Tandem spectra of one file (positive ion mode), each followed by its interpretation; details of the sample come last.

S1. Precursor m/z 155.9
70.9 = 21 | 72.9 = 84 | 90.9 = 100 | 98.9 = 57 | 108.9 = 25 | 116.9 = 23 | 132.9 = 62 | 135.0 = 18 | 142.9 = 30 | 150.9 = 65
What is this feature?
Reads as inorganic or metal-containing ion. This scan alone may not settle the call. Confidence 0.78. Retention 1 s.

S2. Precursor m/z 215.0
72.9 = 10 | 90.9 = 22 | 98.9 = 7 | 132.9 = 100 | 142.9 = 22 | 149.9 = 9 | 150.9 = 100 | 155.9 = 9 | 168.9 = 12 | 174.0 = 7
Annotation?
Reads as inorganic or metal-containing ion. This scan alone may not settle the call. Confidence 0.55. Retention 12 s.

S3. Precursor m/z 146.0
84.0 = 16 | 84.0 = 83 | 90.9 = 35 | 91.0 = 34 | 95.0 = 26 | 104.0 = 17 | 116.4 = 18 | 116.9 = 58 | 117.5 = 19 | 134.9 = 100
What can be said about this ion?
Reads as inorganic or metal-containing ion. This scan alone may not settle the call. Confidence 0.77. Retention 18 s.

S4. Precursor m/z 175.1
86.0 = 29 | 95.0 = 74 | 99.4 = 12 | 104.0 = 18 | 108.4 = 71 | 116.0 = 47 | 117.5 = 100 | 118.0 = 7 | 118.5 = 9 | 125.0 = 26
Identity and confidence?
Reads as inorganic or metal-containing ion. This scan alone may not settle the call. Confidence 0.78. Retention 19 s.

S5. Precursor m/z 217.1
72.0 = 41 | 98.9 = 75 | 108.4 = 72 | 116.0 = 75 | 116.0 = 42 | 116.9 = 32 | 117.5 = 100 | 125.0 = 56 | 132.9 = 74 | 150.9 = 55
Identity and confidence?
Reads as inorganic or metal-containing ion. This scan alone may not settle the call. Confidence 0.77. Retention 28 s.

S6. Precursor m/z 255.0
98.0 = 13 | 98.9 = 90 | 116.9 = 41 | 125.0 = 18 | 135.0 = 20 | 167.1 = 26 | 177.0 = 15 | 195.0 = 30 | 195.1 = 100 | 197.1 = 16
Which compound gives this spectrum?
Reads as inorganic or metal-containing ion. This scan alone may not settle the call. Confidence 0.72. Retention 31 s.

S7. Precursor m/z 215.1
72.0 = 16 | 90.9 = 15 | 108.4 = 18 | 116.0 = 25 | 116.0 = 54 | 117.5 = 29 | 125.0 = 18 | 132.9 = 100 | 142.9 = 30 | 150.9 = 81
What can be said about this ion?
Reads as inorganic or metal-containing ion. This scan alone may not settle the call. Confidence 0.78. Retention 37 s.

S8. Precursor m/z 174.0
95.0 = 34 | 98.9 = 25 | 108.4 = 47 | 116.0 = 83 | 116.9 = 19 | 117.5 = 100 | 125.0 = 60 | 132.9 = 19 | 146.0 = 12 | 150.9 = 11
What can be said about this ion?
Reads as inorganic or metal-containing ion. This scan alone may not settle the call. Confidence 0.78. Retention 41 s.

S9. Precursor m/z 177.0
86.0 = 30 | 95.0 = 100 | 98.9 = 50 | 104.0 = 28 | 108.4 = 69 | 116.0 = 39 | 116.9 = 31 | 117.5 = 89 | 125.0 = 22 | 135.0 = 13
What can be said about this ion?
Reads as inorganic or metal-containing ion. This scan alone may not settle the call. Confidence 0.74. Retention 43 s.

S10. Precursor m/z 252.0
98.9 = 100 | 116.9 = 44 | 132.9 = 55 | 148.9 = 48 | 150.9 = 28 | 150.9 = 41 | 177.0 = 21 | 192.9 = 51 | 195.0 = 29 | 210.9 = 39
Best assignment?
Reads as inorganic or metal-containing ion. This scan alone may not settle the call. Confidence 0.76. Retention 45 s.

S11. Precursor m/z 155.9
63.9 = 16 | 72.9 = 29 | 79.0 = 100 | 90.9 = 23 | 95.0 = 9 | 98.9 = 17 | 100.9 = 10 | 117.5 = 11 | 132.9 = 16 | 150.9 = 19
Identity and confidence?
Reads as inorganic or metal-containing ion. This scan alone may not settle the call. Confidence 0.71. Retention 48 s.

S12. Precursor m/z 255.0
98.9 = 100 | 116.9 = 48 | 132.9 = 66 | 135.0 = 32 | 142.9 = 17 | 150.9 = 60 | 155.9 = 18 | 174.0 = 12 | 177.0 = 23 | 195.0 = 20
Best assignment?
Reads as inorganic or metal-containing ion. This scan alone may not settle the call. Confidence 0.77. Retention 68 s.

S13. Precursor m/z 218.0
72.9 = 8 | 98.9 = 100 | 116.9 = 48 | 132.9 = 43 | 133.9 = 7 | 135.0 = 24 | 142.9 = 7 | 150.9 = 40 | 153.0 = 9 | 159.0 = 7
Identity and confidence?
Reads as inorganic or metal-containing ion. This scan alone may not settle the call. Confidence 0.68. Retention 75 s.

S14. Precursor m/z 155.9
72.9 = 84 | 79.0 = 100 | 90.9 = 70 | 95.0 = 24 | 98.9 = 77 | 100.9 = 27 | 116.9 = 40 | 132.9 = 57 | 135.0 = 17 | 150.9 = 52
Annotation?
Reads as inorganic or metal-containing ion. This scan alone may not settle the call. Confidence 0.66. Retention 87 s.

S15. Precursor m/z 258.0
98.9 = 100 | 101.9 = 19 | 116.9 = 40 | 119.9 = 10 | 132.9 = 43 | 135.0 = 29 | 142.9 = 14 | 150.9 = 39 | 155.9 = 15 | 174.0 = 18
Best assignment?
Reads as inorganic or metal-containing ion. This scan alone may not settle the call. Confidence 0.73. Retention 90 s.

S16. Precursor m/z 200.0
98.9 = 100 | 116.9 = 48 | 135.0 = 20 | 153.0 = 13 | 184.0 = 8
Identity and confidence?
Reads as inorganic or metal-containing ion. This scan alone may not settle the call. Confidence 0.58. Retention 94 s.

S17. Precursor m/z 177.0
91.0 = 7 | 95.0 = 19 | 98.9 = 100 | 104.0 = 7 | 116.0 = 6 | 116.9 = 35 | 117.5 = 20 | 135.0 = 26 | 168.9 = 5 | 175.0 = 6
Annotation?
Reads as inorganic or metal-containing ion. This scan alone may not settle the call. Confidence 0.64. Retention 102 s.

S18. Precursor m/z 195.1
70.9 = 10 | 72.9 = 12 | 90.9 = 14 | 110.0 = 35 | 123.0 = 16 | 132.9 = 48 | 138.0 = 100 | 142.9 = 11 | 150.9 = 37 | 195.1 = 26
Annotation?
Tentative composition C11H12ClO+. The call may need more than this one scan. Retention 136 s.

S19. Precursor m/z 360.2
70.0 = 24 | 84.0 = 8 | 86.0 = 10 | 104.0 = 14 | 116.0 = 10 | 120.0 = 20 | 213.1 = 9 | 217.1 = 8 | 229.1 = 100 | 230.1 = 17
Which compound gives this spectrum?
Tentative composition C20H26NO5+. The call may need more than this one scan. Retention 161 s.

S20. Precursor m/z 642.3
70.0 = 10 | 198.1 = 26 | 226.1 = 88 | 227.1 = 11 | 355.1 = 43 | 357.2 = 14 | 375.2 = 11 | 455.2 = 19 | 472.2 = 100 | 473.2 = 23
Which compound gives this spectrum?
Tentative composition C32H52NO12+. The call may need more than this one scan. Retention 163 s.

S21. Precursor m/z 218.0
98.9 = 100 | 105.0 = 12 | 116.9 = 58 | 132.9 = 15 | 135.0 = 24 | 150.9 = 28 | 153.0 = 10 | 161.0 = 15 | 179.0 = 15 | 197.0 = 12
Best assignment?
Reads as inorganic or metal-containing ion. This scan alone may not settle the call. Confidence 0.61. Retention 211 s.

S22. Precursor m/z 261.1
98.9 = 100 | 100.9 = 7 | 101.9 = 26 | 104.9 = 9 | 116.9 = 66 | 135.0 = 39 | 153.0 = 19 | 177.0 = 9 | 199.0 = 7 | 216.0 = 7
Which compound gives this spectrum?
Reads as inorganic or metal-containing ion. This scan alone may not settle the call. Confidence 0.70. Retention 227 s.

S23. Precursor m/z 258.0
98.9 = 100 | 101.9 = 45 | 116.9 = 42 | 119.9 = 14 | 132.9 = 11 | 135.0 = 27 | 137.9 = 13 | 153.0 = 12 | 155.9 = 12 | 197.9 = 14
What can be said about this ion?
Reads as inorganic or metal-containing ion. This scan alone may not settle the call. Confidence 0.71. Retention 235 s.

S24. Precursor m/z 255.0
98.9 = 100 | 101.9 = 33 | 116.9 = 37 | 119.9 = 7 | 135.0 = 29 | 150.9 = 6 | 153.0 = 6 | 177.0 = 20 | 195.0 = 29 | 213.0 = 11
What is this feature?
Reads as inorganic or metal-containing ion. This scan alone may not settle the call. Confidence 0.68. Retention 257 s.

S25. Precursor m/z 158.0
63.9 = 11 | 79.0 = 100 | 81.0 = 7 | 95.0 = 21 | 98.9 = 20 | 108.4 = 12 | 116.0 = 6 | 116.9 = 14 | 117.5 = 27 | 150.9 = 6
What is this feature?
Reads as inorganic or metal-containing ion. This scan alone may not settle the call. Confidence 0.57. Retention 264 s.

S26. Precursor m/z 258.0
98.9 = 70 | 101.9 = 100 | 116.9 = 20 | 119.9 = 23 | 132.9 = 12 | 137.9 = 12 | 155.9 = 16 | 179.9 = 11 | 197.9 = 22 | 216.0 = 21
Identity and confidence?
Reads as inorganic or metal-containing ion. This scan alone may not settle the call. Confidence 0.67. Retention 271 s.

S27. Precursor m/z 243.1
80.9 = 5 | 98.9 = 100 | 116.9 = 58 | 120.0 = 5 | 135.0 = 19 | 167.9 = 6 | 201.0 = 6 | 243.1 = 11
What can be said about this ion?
Reads as inorganic or metal-containing ion. This scan alone may not settle the call. Confidence 0.76. Retention 295 s.

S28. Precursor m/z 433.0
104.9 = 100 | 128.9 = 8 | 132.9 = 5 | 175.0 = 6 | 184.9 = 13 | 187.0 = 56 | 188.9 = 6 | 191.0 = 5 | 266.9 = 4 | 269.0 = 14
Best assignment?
Reads as inorganic or metal-containing ion. This scan alone may not settle the call. Confidence 0.77. Retention 356 s.

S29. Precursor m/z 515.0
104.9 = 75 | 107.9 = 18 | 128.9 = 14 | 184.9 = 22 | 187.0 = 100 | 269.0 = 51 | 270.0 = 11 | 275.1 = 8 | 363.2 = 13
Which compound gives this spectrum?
Reads as inorganic or metal-containing ion. This scan alone may not settle the call. Confidence 0.60. Retention 356 s.

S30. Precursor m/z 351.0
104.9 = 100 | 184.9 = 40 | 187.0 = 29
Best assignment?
Reads as inorganic or metal-containing ion. This scan alone may not settle the call. Confidence 0.63. Retention 372 s.

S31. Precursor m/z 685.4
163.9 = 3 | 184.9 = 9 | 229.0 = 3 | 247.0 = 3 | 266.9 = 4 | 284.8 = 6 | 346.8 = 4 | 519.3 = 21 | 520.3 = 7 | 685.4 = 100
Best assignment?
Ion formula C42H63NaO4P+; adduct and structure open. Another ion of the same compound would help confirm this. Retention 386 s.

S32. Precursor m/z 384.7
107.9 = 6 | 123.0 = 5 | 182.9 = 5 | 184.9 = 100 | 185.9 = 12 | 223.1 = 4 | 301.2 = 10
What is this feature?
Reads as inorganic or metal-containing ion. This scan alone may not settle the call. Confidence 0.70. Retention 400 s.

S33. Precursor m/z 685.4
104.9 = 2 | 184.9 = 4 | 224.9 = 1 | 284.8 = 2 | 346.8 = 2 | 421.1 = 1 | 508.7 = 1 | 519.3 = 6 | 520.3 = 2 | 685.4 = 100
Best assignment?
Ion formula C42H63NaO4P+; adduct and structure open. Another ion of the same compound would help confirm this. Retention 408 s.

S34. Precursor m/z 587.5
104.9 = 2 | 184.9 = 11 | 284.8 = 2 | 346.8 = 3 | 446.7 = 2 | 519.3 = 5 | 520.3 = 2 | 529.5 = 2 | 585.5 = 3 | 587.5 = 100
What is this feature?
Reads as inorganic or metal-containing ion. This scan alone may not settle the call. Confidence 0.77. Retention 421 s.

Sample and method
Species: Bacteroides thetaiotaomicron
MS platform: impact HD
Preparation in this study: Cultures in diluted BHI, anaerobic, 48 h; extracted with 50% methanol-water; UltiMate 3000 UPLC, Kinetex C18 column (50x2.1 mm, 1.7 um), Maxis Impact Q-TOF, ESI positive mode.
Sample: medium: diluted BHI; setting: anaerobic; time: 48 h; extract: 50% methanol-water; strain: VPI-5482; treatment: chemical mixture
Title: Human Gut Bacteria Pilot Biotransformation
MassIVE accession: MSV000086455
